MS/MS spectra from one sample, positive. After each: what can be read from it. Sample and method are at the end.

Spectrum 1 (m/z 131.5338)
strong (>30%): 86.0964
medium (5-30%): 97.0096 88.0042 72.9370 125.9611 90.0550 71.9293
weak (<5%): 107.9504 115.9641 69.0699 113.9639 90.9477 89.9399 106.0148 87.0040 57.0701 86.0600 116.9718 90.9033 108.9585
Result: No confident formula. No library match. Observed at 3.1 min.

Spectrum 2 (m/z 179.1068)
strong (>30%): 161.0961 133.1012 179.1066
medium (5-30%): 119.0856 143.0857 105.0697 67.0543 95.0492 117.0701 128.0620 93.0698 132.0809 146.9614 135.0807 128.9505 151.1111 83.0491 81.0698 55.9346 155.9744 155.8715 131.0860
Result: Neutral losses: H2O to 161.0961, 2 H2O to 143.0857, CH2O2 to 133.1012, C2H4O2 to 119.0856. Ion C11H15O2+, likely [M+H]+ of C11H14O2; structure open. Estimated probability 0.73. Observed at 4.6 min.

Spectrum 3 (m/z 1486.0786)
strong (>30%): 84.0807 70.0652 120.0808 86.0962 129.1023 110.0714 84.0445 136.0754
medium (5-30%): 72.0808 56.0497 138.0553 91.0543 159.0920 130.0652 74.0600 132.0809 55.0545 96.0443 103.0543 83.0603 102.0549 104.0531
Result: Fragments with one fitting formula: 120.0808 C8H10N+, 84.0807 C5H10N+, 70.0652 C4H8N+. Commonly read as 120.0808 (phenylalanine immonium), 84.0807 (lysine or pipecolate immonium), 70.0652 (proline immonium), though other structures fit. No confident formula. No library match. Observed at 4.7 min.

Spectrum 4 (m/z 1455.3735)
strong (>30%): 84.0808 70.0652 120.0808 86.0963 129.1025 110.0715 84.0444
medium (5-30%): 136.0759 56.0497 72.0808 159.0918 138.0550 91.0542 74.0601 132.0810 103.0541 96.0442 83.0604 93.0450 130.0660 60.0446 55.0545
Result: Fragments with one fitting formula: 120.0808 C8H10N+, 84.0808 C5H10N+, 70.0652 C4H8N+. Commonly read as 120.0808 (phenylalanine immonium), 84.0808 (lysine or pipecolate immonium), 70.0652 (proline immonium), though other structures fit. No confident formula. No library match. Observed at 4.7 min.

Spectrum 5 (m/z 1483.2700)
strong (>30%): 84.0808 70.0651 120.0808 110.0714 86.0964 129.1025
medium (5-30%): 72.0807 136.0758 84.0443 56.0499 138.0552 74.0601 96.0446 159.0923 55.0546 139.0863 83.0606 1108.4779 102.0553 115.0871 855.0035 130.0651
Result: Fragments with one fitting formula: 120.0808 C8H10N+, 84.0808 C5H10N+, 70.0651 C4H8N+. Commonly read as 120.0808 (phenylalanine immonium), 84.0808 (lysine or pipecolate immonium), 70.0651 (proline immonium), though other structures fit. No confident formula. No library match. Observed at 4.7 min.

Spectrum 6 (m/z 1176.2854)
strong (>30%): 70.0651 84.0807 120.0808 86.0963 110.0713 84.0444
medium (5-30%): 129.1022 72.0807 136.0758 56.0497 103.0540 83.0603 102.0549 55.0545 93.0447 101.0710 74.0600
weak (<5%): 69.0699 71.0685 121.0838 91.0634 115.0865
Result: Fragments with one fitting formula: 120.0808 C8H10N+, 84.0807 C5H10N+, 70.0651 C4H8N+. Commonly read as 120.0808 (phenylalanine immonium), 84.0807 (lysine or pipecolate immonium), 70.0651 (proline immonium), though other structures fit. No confident formula. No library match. Observed at 4.7 min.

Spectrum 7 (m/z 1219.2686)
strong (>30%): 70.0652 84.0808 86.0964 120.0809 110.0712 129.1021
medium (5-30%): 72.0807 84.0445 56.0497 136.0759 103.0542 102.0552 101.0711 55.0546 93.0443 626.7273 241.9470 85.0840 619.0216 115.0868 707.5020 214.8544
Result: Fragments with one fitting formula: 86.0964 C5H12N+, 84.0808 C5H10N+, 70.0652 C4H8N+. Commonly read as 86.0964 (leucine or isoleucine immonium), 84.0808 (lysine or pipecolate immonium), 70.0652 (proline immonium), though other structures fit. No confident formula. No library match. Observed at 4.7 min.

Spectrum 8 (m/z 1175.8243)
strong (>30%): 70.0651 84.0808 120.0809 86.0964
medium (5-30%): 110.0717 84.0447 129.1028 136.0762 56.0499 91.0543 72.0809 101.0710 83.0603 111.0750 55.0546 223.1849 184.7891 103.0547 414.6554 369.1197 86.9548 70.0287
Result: Fragments with one fitting formula: 120.0809 C8H10N+, 84.0808 C5H10N+, 70.0651 C4H8N+. Commonly read as 120.0809 (phenylalanine immonium), 84.0808 (lysine or pipecolate immonium), 70.0651 (proline immonium), though other structures fit. No confident formula. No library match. Observed at 4.8 min.

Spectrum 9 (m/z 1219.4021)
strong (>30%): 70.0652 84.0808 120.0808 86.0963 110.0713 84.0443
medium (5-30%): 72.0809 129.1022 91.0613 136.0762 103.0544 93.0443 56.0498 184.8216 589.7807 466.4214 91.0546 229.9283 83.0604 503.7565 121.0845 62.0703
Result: Fragments with one fitting formula: 120.0808 C8H10N+, 84.0808 C5H10N+, 70.0652 C4H8N+. Commonly read as 120.0808 (phenylalanine immonium), 84.0808 (lysine or pipecolate immonium), 70.0652 (proline immonium), though other structures fit. No confident formula. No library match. Observed at 4.8 min.

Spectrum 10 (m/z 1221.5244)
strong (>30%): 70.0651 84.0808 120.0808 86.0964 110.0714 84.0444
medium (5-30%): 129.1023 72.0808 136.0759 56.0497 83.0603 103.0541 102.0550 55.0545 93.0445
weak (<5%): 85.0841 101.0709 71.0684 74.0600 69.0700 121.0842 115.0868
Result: Fragments with one fitting formula: 120.0808 C8H10N+, 84.0808 C5H10N+, 70.0651 C4H8N+. Commonly read as 120.0808 (phenylalanine immonium), 84.0808 (lysine or pipecolate immonium), 70.0651 (proline immonium), though other structures fit. No confident formula. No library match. Observed at 4.8 min.

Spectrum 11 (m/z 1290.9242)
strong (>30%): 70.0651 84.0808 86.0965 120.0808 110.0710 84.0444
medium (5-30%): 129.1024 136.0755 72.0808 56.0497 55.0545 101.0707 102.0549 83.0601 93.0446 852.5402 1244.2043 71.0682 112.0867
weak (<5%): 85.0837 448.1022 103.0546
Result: Fragments with one fitting formula: 86.0965 C5H12N+, 84.0808 C5H10N+, 70.0651 C4H8N+. Commonly read as 86.0965 (leucine or isoleucine immonium), 84.0808 (lysine or pipecolate immonium), 70.0651 (proline immonium), though other structures fit. No confident formula. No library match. Observed at 4.8 min.

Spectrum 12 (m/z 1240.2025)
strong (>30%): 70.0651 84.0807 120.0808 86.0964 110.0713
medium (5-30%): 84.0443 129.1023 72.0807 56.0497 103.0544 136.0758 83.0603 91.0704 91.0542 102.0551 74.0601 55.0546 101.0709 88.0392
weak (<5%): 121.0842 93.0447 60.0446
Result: Fragments with one fitting formula: 120.0808 C8H10N+, 84.0807 C5H10N+, 70.0651 C4H8N+. Commonly read as 120.0808 (phenylalanine immonium), 84.0807 (lysine or pipecolate immonium), 70.0651 (proline immonium), though other structures fit. No confident formula. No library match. Observed at 4.9 min.

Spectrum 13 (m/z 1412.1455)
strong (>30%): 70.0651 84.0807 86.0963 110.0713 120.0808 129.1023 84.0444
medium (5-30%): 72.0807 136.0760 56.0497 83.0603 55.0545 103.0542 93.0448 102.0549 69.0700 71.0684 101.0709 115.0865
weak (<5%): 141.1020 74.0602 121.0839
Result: Fragments with one fitting formula: 86.0963 C5H12N+, 84.0807 C5H10N+, 70.0651 C4H8N+. Commonly read as 86.0963 (leucine or isoleucine immonium), 84.0807 (lysine or pipecolate immonium), 70.0651 (proline immonium), though other structures fit. No confident formula. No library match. Observed at 4.9 min.

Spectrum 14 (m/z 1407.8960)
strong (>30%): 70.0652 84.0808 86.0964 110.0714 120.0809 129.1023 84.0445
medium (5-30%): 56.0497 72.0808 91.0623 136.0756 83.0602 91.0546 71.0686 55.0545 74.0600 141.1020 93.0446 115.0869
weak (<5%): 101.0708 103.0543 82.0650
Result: Fragments with one fitting formula: 86.0964 C5H12N+, 84.0808 C5H10N+, 70.0652 C4H8N+. Commonly read as 86.0964 (leucine or isoleucine immonium), 84.0808 (lysine or pipecolate immonium), 70.0652 (proline immonium), though other structures fit. No confident formula. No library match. Observed at 4.9 min.

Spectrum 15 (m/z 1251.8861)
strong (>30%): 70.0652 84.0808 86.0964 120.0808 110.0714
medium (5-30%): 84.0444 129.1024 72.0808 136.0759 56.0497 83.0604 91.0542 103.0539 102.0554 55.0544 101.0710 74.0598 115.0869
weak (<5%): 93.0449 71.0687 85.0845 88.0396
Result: Fragments with one fitting formula: 86.0964 C5H12N+, 84.0808 C5H10N+, 70.0652 C4H8N+. Commonly read as 86.0964 (leucine or isoleucine immonium), 84.0808 (lysine or pipecolate immonium), 70.0652 (proline immonium), though other structures fit. No confident formula. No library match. Observed at 4.9 min.

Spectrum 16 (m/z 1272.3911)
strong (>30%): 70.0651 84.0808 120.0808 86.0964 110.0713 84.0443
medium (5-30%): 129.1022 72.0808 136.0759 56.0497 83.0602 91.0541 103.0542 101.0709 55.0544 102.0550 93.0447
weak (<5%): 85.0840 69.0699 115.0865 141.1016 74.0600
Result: Fragments with one fitting formula: 120.0808 C8H10N+, 84.0808 C5H10N+, 70.0651 C4H8N+. Commonly read as 120.0808 (phenylalanine immonium), 84.0808 (lysine or pipecolate immonium), 70.0651 (proline immonium), though other structures fit. No confident formula. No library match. Observed at 4.9 min.

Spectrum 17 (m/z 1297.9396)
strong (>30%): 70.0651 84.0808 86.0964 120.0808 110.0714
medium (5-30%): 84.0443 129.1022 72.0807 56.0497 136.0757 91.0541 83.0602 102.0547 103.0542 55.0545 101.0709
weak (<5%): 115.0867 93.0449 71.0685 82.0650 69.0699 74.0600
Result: Fragments with one fitting formula: 86.0964 C5H12N+, 84.0808 C5H10N+, 70.0651 C4H8N+. Commonly read as 86.0964 (leucine or isoleucine immonium), 84.0808 (lysine or pipecolate immonium), 70.0651 (proline immonium), though other structures fit. No confident formula. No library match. Observed at 4.9 min.

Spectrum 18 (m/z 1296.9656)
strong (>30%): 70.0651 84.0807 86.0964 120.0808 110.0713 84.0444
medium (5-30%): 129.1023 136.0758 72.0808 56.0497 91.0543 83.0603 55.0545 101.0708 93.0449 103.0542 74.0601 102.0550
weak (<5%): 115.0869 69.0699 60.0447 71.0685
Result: Fragments with one fitting formula: 86.0964 C5H12N+, 84.0807 C5H10N+, 70.0651 C4H8N+. Commonly read as 86.0964 (leucine or isoleucine immonium), 84.0807 (lysine or pipecolate immonium), 70.0651 (proline immonium), though other structures fit. No confident formula. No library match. Observed at 4.9 min.

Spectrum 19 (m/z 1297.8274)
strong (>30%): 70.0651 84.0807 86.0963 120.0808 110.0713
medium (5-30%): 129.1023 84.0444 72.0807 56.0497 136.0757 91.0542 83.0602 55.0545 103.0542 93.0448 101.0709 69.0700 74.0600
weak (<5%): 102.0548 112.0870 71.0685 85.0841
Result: Fragments with one fitting formula: 86.0963 C5H12N+, 84.0807 C5H10N+, 70.0651 C4H8N+. Commonly read as 86.0963 (leucine or isoleucine immonium), 84.0807 (lysine or pipecolate immonium), 70.0651 (proline immonium), though other structures fit. No confident formula. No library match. Observed at 4.9 min.

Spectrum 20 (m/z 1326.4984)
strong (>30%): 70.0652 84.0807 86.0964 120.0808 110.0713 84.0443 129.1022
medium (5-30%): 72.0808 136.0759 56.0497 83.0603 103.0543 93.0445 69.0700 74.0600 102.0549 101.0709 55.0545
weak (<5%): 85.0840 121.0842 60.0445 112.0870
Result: Fragments with one fitting formula: 86.0964 C5H12N+, 84.0807 C5H10N+, 70.0652 C4H8N+. Commonly read as 86.0964 (leucine or isoleucine immonium), 84.0807 (lysine or pipecolate immonium), 70.0652 (proline immonium), though other structures fit. No confident formula. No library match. Observed at 5.0 min.

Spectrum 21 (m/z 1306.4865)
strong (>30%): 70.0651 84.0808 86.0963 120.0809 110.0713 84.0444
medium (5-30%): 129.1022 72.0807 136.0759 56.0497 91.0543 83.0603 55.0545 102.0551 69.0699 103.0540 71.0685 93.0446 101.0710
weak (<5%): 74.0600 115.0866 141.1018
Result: Fragments with one fitting formula: 86.0963 C5H12N+, 84.0808 C5H10N+, 70.0651 C4H8N+. Commonly read as 86.0963 (leucine or isoleucine immonium), 84.0808 (lysine or pipecolate immonium), 70.0651 (proline immonium), though other structures fit. No confident formula. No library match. Observed at 5.0 min.

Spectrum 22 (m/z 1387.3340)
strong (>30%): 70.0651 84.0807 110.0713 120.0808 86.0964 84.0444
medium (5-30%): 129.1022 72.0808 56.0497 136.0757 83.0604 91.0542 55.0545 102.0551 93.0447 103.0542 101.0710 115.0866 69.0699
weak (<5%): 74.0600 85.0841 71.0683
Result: Fragments with one fitting formula: 110.0713 C5H8N3+, 84.0807 C5H10N+, 70.0651 C4H8N+. Commonly read as 110.0713 (histidine immonium), 84.0807 (lysine or pipecolate immonium), 70.0651 (proline immonium), though other structures fit. No confident formula. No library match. Observed at 5.0 min.

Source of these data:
Organism or sample type: Mus musculus
MS platform: Q Exactive
Sample: material: blood serum; extract: 70% methanol
Data set: BAAT knockout mouse metabolome
Accession: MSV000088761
